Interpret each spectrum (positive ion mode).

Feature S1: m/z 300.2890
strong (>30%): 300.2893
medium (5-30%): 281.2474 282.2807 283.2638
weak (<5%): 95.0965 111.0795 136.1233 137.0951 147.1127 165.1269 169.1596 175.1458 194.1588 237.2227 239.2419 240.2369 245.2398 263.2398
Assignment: Ion C18H38NO2+, likely [M+H]+ of C18H37NO2; structure open. Retention 6.8 min.

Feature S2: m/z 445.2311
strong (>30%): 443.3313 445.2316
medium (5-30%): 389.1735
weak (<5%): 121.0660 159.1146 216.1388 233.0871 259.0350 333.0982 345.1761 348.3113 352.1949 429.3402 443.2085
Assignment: Tentative composition C20H39NaO7P+. Another ion of the same compound would help confirm this. Much of the strong signal is not assigned to this ion. Retention 6.8 min.

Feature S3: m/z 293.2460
strong (>30%): 293.2491 [C19H33O2+ (precursor)]
medium (5-30%): 81.0690 [C6H9+] 91.0554 [C7H7+] 95.0854 [C7H11+ (loss of C12H22O2)] 109.1041 123.1147 151.1492 163.1489 [C12H19+ (loss of C7H14O2)] 165.1680 191.1440 [C13H19O+ (loss of C6H14O)] 202.1730 209.1522 [C13H21O2+ (loss of C6H12)] 223.1693 [C14H23O2+ (loss of C5H10)] 235.2204 243.2136 244.2132 261.2211 [C18H29O+ (loss of CH4O)]
weak (<5%): 93.0708 [C7H9+]
Assignment: Ion C19H33O2+, likely [M+H]+ of C19H32O2; structure open. Likely class: Fatty Acyls. Confidence 0.79. Retention 6.8 min.

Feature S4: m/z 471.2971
strong (>30%): 391.3418 [C22H47O5+ (loss of SO3)]
medium (5-30%): 195.1228 [C8H19O5+] 392.3469 469.3350
weak (<5%): 89.0584 [C4H9O2+] 101.0733 133.0873 163.1438 173.0936 193.1534 333.1947 337.2448 464.3229
Assignment: [M+H]+ of C22H46O8S; a weak lead is CCCCCCCCCCCCCCOCCOCCOCCOCCOS(=O)(=O)O or something close to it. Likely class: Organic sulfuric acids and derivatives. A better scan would help confirm this. Confidence 0.66. Retention 6.8 min.
Possible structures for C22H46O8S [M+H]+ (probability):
- 66% CCCCCCCCCCCCCCOCCOCCOCCOCCOS(=O)(=O)O
- 34% something else

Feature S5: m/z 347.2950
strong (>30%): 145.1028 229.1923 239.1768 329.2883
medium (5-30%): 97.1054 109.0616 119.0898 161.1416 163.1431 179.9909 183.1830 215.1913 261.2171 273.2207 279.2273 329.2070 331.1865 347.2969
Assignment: Tentative composition C23H39O2+. Much of the strong signal is not assigned to this ion. Retention 6.8 min.

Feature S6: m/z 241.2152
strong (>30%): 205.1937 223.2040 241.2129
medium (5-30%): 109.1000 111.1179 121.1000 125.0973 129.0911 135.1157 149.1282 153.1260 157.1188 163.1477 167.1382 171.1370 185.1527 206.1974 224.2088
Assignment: Neutral losses: H2O to 223.2040, 2 H2O to 205.1937, C4H8 to 185.1527. Ranked ion formulas (unconfirmed): C15H29O2+, score 0.95. Top candidate: [M+H]+ of C15H28O2. Assuming C15H29O2+: peaks explained: 223.2040 C15H27O+, 205.1937 C15H25+, 185.1527 C11H21O2+, 171.1370 C10H19O2+, 163.1477 C12H19+, 153.1260 C10H17O+, 129.0911 C7H13O2+, 121.1000 C9H13+, 111.1179 C8H15+, 109.1000 C8H13+. Retention 6.9 min.

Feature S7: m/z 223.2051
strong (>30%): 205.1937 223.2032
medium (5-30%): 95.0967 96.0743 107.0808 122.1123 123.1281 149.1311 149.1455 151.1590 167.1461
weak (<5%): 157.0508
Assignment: Tentatively Guaiol(-), CC1CCC(C(C)(C)O)CC2=C1CCC2C (C15H26O, [M+H]+). Retention 6.9 min.

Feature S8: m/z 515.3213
strong (>30%): 435.3681 [C24H51O6+ (loss of SO3)]
medium (5-30%): 133.0822 177.1087 239.1474 285.2796 [C18H37O2+] 397.2712 436.3711 437.3700 513.3533
weak (<5%): 131.0790 197.2272 241.2465 249.1434 267.1611 286.2740 293.2177 409.3347 453.3311
Assignment: Tentative composition C24H51O9S+. A better scan would help confirm this. Confidence 0.72. Retention 6.9 min.
Possible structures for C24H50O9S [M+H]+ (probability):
- 24% CCCCCCCCCCCCCCOCCOCCOCCOCCOCCOS(=O)(=O)O
- 76% something else

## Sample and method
Species: Homo sapiens
Mass spectrometer: maXis
Preparation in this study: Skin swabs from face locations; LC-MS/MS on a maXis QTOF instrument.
Run details: time: day 1, 24 hours after first use; material: facial skin swab; treatment: Colgate facial cleanser
Title: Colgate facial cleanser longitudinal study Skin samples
Keywords: Facial cleanser, skin, temporal
